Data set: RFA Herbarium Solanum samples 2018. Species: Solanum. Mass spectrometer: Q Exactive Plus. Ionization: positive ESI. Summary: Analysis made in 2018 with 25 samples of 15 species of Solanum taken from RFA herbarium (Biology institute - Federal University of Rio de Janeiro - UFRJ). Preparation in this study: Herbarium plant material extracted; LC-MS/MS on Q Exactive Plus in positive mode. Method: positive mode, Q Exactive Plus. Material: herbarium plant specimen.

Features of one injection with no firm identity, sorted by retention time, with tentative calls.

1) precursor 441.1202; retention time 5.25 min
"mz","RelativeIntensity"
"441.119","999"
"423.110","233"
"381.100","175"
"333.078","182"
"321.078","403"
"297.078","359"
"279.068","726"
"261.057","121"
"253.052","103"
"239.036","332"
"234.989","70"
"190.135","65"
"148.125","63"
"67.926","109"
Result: Tentative formulas, best first: C19H22N4NaO5S+, score 0.11. Losses from the precursor: H2O to 423.110, C6H10O5 to 279.068, C6H12O6 to 261.057.

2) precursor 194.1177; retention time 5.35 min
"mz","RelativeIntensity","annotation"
"194.118","999","C11H16NO2+ (precursor)"
"170.973","64",""
"166.086","5","C9H12NO2+ (loss of C2H4)"
"141.971","18",""
"135.044","128","C8H7O2+ (loss of C3H9N)"
"129.979","13",""
"111.969","17",""
"58.066","55","C3H8N+"
Result: [M]+ of C11H16NO2; a weak lead is (4-carboxyphenyl)methyl-trimethylazanium, C[N+](C)(C)Cc1ccc(C(=O)O)cc1 or something close to it. Estimated probability 0.52.
Ranked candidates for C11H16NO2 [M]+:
- (4-carboxyphenyl)methyl-trimethylazanium, C[N+](C)(C)Cc1ccc(C(=O)O)cc1: 0.34
- (3-carboxyphenyl)methyl-trimethylazanium, C[N+](C)(C)Cc1cccc(C(=O)O)c1: 0.06
- other: 0.60

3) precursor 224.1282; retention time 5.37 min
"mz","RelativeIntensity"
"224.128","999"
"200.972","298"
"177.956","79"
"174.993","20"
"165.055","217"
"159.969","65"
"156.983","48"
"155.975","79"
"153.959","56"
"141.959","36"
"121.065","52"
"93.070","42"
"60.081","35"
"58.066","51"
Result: Ion formula probably C12H18NO3+.

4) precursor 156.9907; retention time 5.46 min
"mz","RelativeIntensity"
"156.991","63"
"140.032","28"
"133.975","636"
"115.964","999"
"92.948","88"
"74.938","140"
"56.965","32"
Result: Reads as inorganic or metal-containing ion. Estimated probability 0.80.

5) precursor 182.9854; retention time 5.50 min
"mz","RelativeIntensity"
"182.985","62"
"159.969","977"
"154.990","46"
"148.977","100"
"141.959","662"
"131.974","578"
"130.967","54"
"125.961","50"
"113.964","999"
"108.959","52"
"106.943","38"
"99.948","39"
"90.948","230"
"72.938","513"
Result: Reads as inorganic or metal-containing ion. Estimated probability 0.80.

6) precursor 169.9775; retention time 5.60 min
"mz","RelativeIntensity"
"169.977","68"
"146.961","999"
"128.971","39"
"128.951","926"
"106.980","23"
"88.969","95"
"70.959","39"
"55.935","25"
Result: Reads as inorganic or metal-containing ion. Estimated probability 0.80.

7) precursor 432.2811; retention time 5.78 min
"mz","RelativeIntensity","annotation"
"432.281","293","C18H42NO10+ (precursor)"
"415.253","999","C18H39O10+ (loss of NH3)"
"371.227","30",""
"327.201","27",""
"221.138","32",""
"177.112","199","C8H17O4+"
"133.086","669","C6H13O3+"
"89.060","845","C4H9O2+"
"87.045","39",""
"67.966","76",""
Result: [M+NH4]+ of C18H38O10; best candidate, uncertain: Nonaethylene glycol, OCCOCCOCCOCCOCCOCCOCCOCCOCCO. Likely class: Organooxygen compounds. Estimated probability 0.52.
Ranked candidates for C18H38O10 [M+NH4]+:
- Nonaethylene glycol, OCCOCCOCCOCCOCCOCCOCCOCCOCCO: 0.52
- other: 0.48

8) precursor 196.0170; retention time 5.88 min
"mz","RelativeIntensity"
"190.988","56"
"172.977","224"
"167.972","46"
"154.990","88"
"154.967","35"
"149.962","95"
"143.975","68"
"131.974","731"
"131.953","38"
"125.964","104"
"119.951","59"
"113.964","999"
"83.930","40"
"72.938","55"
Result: Reads as inorganic or metal-containing ion. Estimated probability 0.80.

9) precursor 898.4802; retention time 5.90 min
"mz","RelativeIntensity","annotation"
"898.475","76","C45H72NO17+ (precursor)"
"880.469","999","C45H70NO16+ (loss of H2O)"
"329.210","93",""
"163.939","43",""
"158.902","58",""
"124.113","68","C8H14N+"
"114.055","48","C5H8NO2+"
"98.097","611","C6H12N+"
"85.029","100","C4H5O2+"
"84.081","157","C5H10N+"
Result: Ion formula probably C45H72NO17+. Estimated probability 0.81.

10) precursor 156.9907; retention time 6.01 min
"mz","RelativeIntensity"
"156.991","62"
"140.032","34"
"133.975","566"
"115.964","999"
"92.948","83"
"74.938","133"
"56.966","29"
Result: Reads as inorganic or metal-containing ion. Estimated probability 0.80.

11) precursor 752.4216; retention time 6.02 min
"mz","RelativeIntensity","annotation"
"752.423","122","C39H62NO13+ (precursor)"
"734.411","999","C39H60NO12+ (loss of H2O)"
"329.212","44","C21H29O3+"
"311.199","73",""
"129.055","23",""
"124.112","52","C8H14N+"
"98.097","470","C6H12N+"
"85.029","28",""
"84.081","107","C5H10N+"
Result: Ion formula probably C39H62NO13+. Likely class: Steroids and steroid derivatives. Estimated probability 0.63.

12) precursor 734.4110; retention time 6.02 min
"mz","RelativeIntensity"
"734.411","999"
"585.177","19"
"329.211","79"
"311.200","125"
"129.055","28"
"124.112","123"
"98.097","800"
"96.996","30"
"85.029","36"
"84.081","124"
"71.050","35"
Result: Tentative formulas, best first: C39H60NO12+, score 0.71. Assuming C39H60NO12+: assigned ions: 329.211 C21H29O3+, 311.200 C21H27O2+, 124.112 C8H14N+, 98.097 C6H12N+, 85.029 C4H5O2+, 84.081 C5H10N+, 71.050 C4H7O+.

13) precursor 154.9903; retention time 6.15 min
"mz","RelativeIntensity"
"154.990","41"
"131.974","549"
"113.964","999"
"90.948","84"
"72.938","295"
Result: Reads as inorganic or metal-containing ion. Estimated probability 0.80.

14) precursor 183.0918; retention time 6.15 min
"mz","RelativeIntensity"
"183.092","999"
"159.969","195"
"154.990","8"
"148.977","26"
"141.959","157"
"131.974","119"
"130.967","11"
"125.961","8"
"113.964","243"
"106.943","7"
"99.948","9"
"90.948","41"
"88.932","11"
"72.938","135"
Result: Reads as inorganic or metal-containing ion. Estimated probability 0.80.

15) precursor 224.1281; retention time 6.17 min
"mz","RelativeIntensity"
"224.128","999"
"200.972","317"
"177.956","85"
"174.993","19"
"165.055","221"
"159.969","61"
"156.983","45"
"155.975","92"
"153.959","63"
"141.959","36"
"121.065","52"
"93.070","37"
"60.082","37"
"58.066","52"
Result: Ion formula probably C12H18NO3+.
